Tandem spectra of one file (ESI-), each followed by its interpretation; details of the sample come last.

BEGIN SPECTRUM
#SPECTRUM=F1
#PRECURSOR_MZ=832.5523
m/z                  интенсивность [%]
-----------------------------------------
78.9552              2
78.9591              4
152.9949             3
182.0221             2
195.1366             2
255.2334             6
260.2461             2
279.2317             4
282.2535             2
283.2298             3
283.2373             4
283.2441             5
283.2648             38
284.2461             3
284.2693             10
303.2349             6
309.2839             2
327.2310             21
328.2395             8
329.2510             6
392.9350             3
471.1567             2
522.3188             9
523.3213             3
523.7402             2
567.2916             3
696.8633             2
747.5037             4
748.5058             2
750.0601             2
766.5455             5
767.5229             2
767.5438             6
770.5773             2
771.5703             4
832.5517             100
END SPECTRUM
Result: Tentatively CCC=CCC=CCC=CCC=CCC=CCC=CCCC(=O)OC(COC(=O)CCCCCCCCCCCCCCCCC)COP(=O)(O)OCC(N)C(C)=O or a related isomer (C47H80NO9P, [M-H]-). Confidence 0.50. Observed at 12.9 min. Collision energy 15.
Annotated peaks: 832.5517 = precursor | 767.5229 = C43H76O9P- loss of C4H3N | 327.2310 = C15H36O5P- | 283.2648 = C18H35O2- | 283.2441 = C21H31- | 255.2334 = C16H31O2- | 182.0221 = C4H9NO5P- | 78.9591 = O3P-
Ranked candidates for C47H80NO9P [M-H]-: 40% CCC=CCC=CCC=CCC=CCC=CCC=CCCC(=O)OC(COC(=O)CCCCCCCCCCCCCCCCC)COP(=O)(O)OCC(N)C(C)=O | 12% CCC=CCC=CCC=CCC=CCC=CCC=CCCC(=O)NCCOP(=O)(O)OCC(COC(=O)CCCCCCCCCCCCCCCCC)OC(C)=O | 48% other

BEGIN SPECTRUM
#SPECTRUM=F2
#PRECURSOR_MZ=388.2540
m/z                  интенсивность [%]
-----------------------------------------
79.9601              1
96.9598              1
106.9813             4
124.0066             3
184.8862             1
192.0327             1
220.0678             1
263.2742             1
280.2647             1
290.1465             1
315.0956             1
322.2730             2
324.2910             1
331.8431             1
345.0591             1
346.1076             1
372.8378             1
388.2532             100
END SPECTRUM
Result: Best ion formula, uncertain: C20H38NO4S-. This scan alone may not settle the call. Observed at 12.6 min. Collision energy 15.

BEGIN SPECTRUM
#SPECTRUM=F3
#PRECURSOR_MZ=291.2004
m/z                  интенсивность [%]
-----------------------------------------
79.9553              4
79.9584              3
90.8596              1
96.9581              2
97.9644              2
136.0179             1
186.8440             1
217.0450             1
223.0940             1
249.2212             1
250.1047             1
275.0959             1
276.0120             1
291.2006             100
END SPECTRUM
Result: The ion is C15H31O3S-. This scan alone may not settle the call. Observed at 12.7 min. Collision energy 15.

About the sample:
Instrument: Waters SYNAPT G2-S
